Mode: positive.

dict(title="F1", precursorMz=152.0704, z="1+", mz=[58.9219,80.9811,89.9059,101.8742,107.0490,110.0600,116.0263,117.0338,124.0389,129.0201,129.1568,130.9199,134.0597,152.0705], intensity=[2,2,2,2,3,61,9,18,3,7,2,2,4,100], annotation=["","","","","C7H7O+ loss of CH3NO","C6H8NO+ loss of C2H2O","","C8H5O+ loss of H2O + NH3","C6H6NO2+ loss of C2H4","","","","C8H8NO+ loss of H2O","C8H10NO2+ (precursor)"])
ID: Likely Acetaminophen, CC(=O)Nc1ccc(O)cc1 (C8H9NO2, [M+H]+). RT 10.3 min.
Structure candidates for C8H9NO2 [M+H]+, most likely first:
  Acetaminophen, CC(=O)Nc1ccc(O)cc1: 0.71
  other: 0.29

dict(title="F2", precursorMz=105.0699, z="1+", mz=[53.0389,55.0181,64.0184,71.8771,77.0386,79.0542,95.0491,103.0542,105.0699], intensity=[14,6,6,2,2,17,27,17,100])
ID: Composition C8H9+; not identified further. RT 10.3 min.

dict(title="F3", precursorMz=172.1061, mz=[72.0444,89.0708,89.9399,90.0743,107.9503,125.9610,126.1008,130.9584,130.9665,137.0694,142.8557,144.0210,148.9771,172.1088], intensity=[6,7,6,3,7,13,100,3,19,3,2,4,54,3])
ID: Precursor loses CH2O2 to 126.1008. Fragments with one fitting formula: 89.0708 C3H9N2O+, 72.0444 C3H6NO+. RT 10.2 min.

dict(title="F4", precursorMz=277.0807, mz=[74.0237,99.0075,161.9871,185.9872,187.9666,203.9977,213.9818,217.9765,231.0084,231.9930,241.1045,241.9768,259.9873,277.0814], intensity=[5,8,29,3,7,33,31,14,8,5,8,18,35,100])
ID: Precursor loses HCl to 241.1045. Fragments with one fitting formula: 99.0075 C4H3O3+, 74.0237 C2H4NO2+. RT 10.2 min.

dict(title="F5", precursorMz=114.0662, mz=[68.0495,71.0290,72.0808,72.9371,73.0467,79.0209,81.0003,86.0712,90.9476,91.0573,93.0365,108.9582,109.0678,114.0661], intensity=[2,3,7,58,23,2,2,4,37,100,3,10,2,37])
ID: Tentative composition C4H8N3O+. This spectrum alone may not be enough to confirm it. Much of the strong signal is not assigned to this ion. RT 10.2 min.

dict(title="F6", precursorMz=328.1150, z="1+", mz=[122.0963,140.1067,162.0889,166.0864,183.8273,188.0682,191.8156,206.0786,263.0675,284.1250,284.1513,288.1219,324.2758,328.1151], intensity=[4,5,26,26,2,30,2,2,3,12,2,2,2,100], annotation=["C8H12N+","C8H14NO+","C8H13NNaO+","C9H12NO2+","","C9H11NNaO2+","","C9H13NNaO3+","","C15H19NNaO3+ loss of CO2","","C16H18NO4+ loss of HNaO","","C16H19NNaO5+ (precursor)"])
ID: Likely formula C16H19NO5 ([M+Na]+, ion C16H19NNaO5+). This ion alone may not settle the call. RT 10.2 min.

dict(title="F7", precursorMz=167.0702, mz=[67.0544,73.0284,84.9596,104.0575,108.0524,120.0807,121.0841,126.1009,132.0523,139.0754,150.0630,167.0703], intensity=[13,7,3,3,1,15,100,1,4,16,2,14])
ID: Precursor loses CO to 139.0754. Fragments with one fitting formula: 139.0754 C8H11O2+, 73.0284 C3H5O2+, 67.0544 C5H7+. RT 10.2 min.

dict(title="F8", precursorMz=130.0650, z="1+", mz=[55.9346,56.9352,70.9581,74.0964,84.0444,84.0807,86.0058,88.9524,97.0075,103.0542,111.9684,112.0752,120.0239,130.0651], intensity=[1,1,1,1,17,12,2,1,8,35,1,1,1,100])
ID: Composition C9H8N+; not identified further. RT 10.2 min.

dict(title="F9", precursorMz=95.0855, mz=[51.9951,53.0389,53.9977,54.0341,55.0546,60.0217,65.0386,67.0543,69.0269,71.0291,72.0279,81.0330,93.0698,95.0854], intensity=[1,4,8,3,21,2,2,64,2,5,23,8,11,100], annotation=["","C4H5+ loss of C3H6","","","C4H7+ loss of C3H4","","","C5H7+ loss of C2H4","","","","","","C7H11+ (precursor)"])
ID: Tentative composition C7H11+. RT 10.3 min.

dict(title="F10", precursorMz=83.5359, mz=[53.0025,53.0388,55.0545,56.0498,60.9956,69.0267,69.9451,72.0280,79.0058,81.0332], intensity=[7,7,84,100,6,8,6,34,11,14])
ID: Not annotated. RT 10.3 min.

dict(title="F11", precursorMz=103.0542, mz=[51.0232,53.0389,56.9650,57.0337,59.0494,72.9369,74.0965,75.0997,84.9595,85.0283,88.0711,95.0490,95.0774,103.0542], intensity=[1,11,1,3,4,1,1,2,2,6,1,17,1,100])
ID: Composition C8H7+; not identified further. Possibly formed in the source. RT 10.2 min.

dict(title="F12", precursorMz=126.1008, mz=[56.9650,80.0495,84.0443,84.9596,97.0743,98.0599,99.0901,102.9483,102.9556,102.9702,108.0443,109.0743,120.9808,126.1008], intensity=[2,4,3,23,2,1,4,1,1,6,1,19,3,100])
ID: Precursor loses NH3 to 109.0743, HCN to 99.0901. Fragments with one fitting formula: 80.0495 C5H6N+. RT 10.2 min.

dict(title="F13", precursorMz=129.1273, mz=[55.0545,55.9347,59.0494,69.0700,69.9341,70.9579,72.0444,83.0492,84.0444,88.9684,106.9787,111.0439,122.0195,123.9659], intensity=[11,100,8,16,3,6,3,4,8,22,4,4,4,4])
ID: Likely formula C8H16O ([M+H]+, ion C8H17O+). Much of the strong signal is not assigned to this ion. RT 10.5 min.

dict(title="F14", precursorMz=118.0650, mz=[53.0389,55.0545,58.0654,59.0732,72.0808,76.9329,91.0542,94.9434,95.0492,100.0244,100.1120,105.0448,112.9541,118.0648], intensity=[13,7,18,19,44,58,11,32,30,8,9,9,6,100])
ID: Composition C8H8N+; not identified further. RT 10.3 min.

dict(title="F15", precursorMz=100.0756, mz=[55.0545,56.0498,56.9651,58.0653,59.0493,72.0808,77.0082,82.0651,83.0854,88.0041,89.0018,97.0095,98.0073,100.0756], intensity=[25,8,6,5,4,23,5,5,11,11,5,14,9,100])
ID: Composition C5H10NO+; not identified further. RT 10.4 min.

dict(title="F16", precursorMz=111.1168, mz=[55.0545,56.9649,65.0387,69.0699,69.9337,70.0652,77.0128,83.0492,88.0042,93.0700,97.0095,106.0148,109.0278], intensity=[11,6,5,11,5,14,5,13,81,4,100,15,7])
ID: Precursor loses C3H6 to 69.0699, C4H8 to 55.0545. Fragments with one fitting formula: 69.0699 C5H9+, 55.0545 C4H7+. RT 10.5 min.

dict(title="F17", precursorMz=100.1120, mz=[55.0545,56.0498,58.9981,59.0493,72.0444,72.0808,77.0084,82.0652,83.0855,88.0040,89.0018,97.0094,98.0072,100.1120], intensity=[40,28,13,12,10,40,6,11,19,9,13,16,28,100], annotation=["C4H7+ loss of C2H7N","C3H6N+ loss of C3H8","","","","C4H10N+ loss of C2H4","","","C6H11+ loss of NH3","","","","","C6H14N+ (precursor)"])
ID: Likely formula C6H13N ([M+H]+, ion C6H14N+). RT 10.2 min.

dict(title="F18", precursorMz=128.0705, mz=[55.9347,57.0450,77.0418,80.0496,82.0650,83.0855,86.0961,86.9930,100.0244,100.0759,105.0034,105.0730,110.0601,128.0705], intensity=[5,7,6,5,63,8,4,4,9,19,7,9,8,100], annotation=["","","","C5H6N+ loss of CH4O2","C5H8N+ loss of CH2O2","","","","","C5H10NO+ loss of CO","","","C6H8NO+ loss of H2O","C6H10NO2+ (precursor)"])
ID: Composition C6H10NO2+; not identified further. A better scan would help confirm this. RT 10.3 min.

dict(title="F19", precursorMz=253.0966, z="1+", mz=[180.0805,182.0963,194.0289,206.9985,208.0752,210.0914,235.9767,253.0974], intensity=[65,11,3,21,5,100,4,21], annotation=["C13H10N+ loss of C2H3NO2","C13H12N+ loss of C2HNO2","","","C14H10NO+ loss of CH3NO","C14H12NO+ loss of HNCO","","C15H13N2O2+ (precursor)"])
ID: [M+H]+ of C15H12N2O2; probably Carbamazepine-10,11-epoxide, NC(=O)N1c2ccccc2C2OC2c2ccccc21 or a near isomer. Likely class: Benzazepines. RT 10.5 min.
Structure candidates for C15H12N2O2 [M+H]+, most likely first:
  Oxcarbazepine, NC(=O)N1c2ccccc2CC(=O)c2ccccc21: 0.30
  Carbamazepine-10,11-epoxide, NC(=O)N1c2ccccc2C2OC2c2ccccc21: 0.19
  other: 0.51

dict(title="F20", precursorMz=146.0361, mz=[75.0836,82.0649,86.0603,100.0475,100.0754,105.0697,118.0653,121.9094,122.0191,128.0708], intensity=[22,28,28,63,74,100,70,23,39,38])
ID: Fragments with one fitting formula: 86.0603 C4H8NO+, 82.0649 C5H8N+. RT 10.2 min.

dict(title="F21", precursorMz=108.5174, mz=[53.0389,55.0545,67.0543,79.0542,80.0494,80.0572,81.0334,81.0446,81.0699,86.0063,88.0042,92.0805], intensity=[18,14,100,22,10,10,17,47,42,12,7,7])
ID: Unassigned. RT 10.4 min.

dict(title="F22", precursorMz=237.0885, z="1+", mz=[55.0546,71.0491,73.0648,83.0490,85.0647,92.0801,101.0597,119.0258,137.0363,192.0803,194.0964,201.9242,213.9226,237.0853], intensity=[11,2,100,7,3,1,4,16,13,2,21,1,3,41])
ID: Ranked ion formulas (unconfirmed): C9H18O5P+ 0.63; C14H14NaO2+ 0.13. Top candidate: [M+H]+ of C9H17O5P. Assuming C9H18O5P+: assigned ions: 137.0363 C4H10O3P+, 101.0597 C5H9O2+, 83.0490 C5H7O+, 73.0648 C4H9O+, 55.0546 C4H7+. RT 10.4 min.

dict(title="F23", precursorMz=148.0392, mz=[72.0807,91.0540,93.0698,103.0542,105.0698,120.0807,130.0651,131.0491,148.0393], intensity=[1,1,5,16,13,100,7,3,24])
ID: Tentative composition C8H6NO2+. Much of the strong signal is not assigned to this ion. RT 10.2 min.

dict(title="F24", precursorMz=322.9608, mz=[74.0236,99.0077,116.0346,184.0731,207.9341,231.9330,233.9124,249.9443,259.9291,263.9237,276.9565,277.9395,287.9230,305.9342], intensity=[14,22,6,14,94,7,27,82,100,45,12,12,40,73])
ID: Precursor loses NH3 to 305.9342, H2O + NH3 to 287.9230, CH3NO to 277.9395, CH2O2 to 276.9565. Fragments with one fitting formula: 116.0346 C4H6NO3+, 99.0077 C4H3O3+, 74.0236 C2H4NO2+. RT 10.4 min.

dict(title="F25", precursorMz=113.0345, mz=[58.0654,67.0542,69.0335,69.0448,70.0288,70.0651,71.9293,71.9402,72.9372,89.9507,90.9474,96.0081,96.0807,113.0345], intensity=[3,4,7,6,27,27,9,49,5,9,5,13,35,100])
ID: [M+H]+ of C4H4N2O2; best candidate, uncertain: Uracil, O=c1cc[nH]c(=O)[nH]1. RT 10.3 min.

dict(title="F26", precursorMz=184.0158, z="1+", mz=[60.0809,86.0963,124.9999,148.0392,149.0469,149.1017,184.0159], intensity=[3,6,3,22,31,1,100], annotation=["","","","C8H6NO2+ loss of HCl","C8H7NO2+•","","C8H7ClNO2+ (precursor)"])
ID: Likely formula C8H6ClNO2 ([M+H]+, ion C8H7ClNO2+). RT 10.4 min.

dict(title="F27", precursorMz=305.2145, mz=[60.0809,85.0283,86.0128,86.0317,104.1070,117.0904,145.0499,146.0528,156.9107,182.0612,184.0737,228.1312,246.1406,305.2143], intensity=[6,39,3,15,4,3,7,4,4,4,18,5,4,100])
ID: Precursor loses C3H9N to 246.1406. Fragments with one fitting formula: 117.0904 C6H13O2+, 104.1070 C5H14NO+, 85.0283 C4H5O2+, 60.0809 C3H10N+. RT 10.3 min.

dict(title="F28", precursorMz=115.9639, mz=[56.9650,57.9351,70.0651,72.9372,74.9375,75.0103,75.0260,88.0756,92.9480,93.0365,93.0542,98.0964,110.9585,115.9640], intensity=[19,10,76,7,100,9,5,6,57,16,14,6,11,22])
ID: Probably not a sample metabolite as such: nickel adduct ion, NiC2H4NO+. RT 10.3 min.

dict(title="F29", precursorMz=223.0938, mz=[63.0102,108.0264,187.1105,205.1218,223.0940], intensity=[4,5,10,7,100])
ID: Tentative composition C10H16NaO4+. Possibly formed in the source. RT 10.3 min.

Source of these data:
Organism: Homo sapiens
Material: serum (reference material SRM 971)
Method: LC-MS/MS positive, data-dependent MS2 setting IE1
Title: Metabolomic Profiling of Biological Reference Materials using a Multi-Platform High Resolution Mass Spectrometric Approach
